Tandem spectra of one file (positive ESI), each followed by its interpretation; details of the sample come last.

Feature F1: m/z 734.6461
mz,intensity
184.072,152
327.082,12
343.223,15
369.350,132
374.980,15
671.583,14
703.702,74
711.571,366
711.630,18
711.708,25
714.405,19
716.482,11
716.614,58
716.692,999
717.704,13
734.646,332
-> Ion formula probably C49H84NO3+. A better scan would help confirm this. Much of the strong signal is not assigned to this ion. Retention 9.3 min.

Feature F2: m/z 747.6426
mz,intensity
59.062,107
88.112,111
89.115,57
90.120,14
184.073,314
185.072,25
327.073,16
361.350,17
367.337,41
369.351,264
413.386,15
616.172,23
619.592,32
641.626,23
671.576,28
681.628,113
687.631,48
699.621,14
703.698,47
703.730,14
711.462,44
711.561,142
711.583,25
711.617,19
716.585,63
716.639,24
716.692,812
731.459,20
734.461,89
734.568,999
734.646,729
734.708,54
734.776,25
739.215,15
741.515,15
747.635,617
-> Low-mass fragments fit 88.112 C5H14N+, 59.062 C2H7N2+. Retention 9.3 min.

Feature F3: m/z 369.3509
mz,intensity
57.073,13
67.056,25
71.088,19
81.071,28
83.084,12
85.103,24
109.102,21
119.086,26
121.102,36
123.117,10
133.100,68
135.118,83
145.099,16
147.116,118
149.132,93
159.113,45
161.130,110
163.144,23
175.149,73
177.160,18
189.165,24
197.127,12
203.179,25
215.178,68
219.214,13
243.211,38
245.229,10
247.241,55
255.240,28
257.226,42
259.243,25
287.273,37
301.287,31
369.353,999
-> The ion is C27H45+. A better scan would help confirm this. Retention 9.3 min.

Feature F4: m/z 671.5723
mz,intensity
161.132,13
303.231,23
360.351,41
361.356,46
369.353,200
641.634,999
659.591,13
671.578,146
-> Ion formula probably C47H75O2+. A better scan would help confirm this. Much of the strong signal is not assigned to this ion. Retention 9.3 min.

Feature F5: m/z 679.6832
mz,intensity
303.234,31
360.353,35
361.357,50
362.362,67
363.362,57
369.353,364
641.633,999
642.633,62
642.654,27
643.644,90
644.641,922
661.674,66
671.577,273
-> Reads as inorganic or metal-containing ion. Retention 9.3 min.

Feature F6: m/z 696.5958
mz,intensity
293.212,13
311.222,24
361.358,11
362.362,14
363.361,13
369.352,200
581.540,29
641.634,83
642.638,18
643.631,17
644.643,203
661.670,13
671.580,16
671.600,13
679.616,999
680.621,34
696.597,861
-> Ion formula probably C45H78NO4+. A better scan would help confirm this. Much of the strong signal is not assigned to this ion. Retention 9.3 min.

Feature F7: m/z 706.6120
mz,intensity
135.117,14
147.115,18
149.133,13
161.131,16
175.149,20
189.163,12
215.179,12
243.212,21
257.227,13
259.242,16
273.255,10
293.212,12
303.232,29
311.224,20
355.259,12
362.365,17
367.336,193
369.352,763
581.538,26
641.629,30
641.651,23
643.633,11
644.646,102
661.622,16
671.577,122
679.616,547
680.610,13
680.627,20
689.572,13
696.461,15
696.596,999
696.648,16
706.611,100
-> The ion is C47H80NO3+. A better scan would help confirm this. Much of the strong signal is not assigned to this ion. Retention 9.3 min.

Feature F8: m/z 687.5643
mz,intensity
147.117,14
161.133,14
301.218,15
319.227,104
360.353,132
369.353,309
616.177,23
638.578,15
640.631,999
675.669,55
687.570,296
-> Ion formula probably C45H76NaO3+. Much of the strong signal is not assigned to this ion. Retention 9.4 min.

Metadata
Source: Mus musculus
Preparation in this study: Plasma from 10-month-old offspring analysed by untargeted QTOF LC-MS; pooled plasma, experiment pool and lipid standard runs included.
Sample: time: 10 months; treatment: maternal Mediterranean high-fat diet, no BPA; material: plasma
Dataset: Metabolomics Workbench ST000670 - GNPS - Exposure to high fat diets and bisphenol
